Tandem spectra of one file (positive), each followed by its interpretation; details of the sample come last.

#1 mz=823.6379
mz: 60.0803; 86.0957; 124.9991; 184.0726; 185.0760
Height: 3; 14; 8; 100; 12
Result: Probably PC O-40:5, C48H88NO7P, as [M+H]+. The selected precursor is its M+1 isotope peak. (p = 0.81). tR 999 s.

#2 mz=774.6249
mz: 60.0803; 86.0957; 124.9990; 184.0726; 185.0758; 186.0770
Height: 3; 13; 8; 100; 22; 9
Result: Probably PC O-36:2, C44H86NO7P, as [M+H]+. The selected precursor is its M+2 isotope peak. (p = 0.71). tR 1002 s.

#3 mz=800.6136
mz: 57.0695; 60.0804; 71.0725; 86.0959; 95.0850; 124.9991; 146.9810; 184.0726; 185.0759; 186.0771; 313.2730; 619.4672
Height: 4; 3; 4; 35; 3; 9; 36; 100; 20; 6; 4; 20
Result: Ion C45H87NO8P+, likely [M+H]+ of C45H86NO8P; structure open. Class: Glycerophospholipids. (p = 0.89). tR 1002 s.
Annotated peaks: 86.0959 C5H12N+; 124.9991 C2H6O4P+; 184.0726 C5H15NO4P+

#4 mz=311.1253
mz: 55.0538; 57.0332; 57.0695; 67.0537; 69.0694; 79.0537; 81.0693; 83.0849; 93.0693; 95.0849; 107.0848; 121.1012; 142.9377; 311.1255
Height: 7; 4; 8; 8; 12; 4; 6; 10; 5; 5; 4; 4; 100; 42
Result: Low-mass fragments fit 83.0849 C6H11+, 81.0693 C6H9+, 69.0694 C5H9+, 67.0537 C5H7+, 57.0695 C4H9+, 55.0538 C4H7+. tR 1001 s.

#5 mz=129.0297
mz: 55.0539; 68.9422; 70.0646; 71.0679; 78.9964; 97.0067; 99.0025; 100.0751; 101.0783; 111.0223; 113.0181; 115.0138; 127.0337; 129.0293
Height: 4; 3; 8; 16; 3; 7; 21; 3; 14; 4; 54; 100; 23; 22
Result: Probably not a sample metabolite as such: magnesium adduct ion, MgC6H5N2+. (p = 0.91). tR 1000 s.

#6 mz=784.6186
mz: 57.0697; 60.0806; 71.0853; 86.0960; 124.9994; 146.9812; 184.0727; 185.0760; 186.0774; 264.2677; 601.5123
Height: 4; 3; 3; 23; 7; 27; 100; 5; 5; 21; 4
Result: Ion C45H87NO7P+, likely [M+H]+ of C45H86NO7P; structure open. Class: Glycerophospholipids. A better scan would help confirm this. (p = 0.90). tR 1002 s.
Annotated peaks: 86.0960 C5H12N+; 124.9994 C2H6O4P+; 184.0727 C5H15NO4P+

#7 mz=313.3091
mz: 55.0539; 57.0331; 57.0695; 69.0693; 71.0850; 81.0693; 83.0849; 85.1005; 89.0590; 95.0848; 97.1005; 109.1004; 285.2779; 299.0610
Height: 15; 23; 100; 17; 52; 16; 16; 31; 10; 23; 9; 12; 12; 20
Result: Ion C20H41O2+, likely [M+H]+ of C20H40O2; structure open. Class: Fatty Acyls. (p = 0.97). tR 1002 s.
Annotated peaks: 55.0539 C4H7+; 57.0331 C3H5O+; 57.0695 C4H9+; 69.0693 C5H9+; 71.0850 C5H11+; 81.0693 C6H9+; 83.0849 C6H11+; 85.1005 C6H13+; 95.0848 C7H11+; 97.1005 C7H13+; 109.1004 C8H13+
Ranked candidates for C20H40O2 [M+H]+: ethyl stearate, CCCCCCCCCCCCCCCCCC(=O)OCC, p=30%; not listed, p=70%

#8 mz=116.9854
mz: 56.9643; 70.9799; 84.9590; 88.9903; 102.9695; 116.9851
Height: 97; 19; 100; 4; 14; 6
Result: Reads as inorganic or metal-containing ion. (p = 0.80). tR 1002 s.

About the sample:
Organism: Homo sapiens
Instrument: Orbitrap Fusion Lumos
Preparation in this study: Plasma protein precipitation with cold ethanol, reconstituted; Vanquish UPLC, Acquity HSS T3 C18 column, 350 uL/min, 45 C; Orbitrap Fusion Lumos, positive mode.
Sample: material: plasma (NIST RM 8231 suite); group: suite 3 material B; extract: cold ethanol protein precipitation; method: C18 HSS T3, positive mode
Dataset: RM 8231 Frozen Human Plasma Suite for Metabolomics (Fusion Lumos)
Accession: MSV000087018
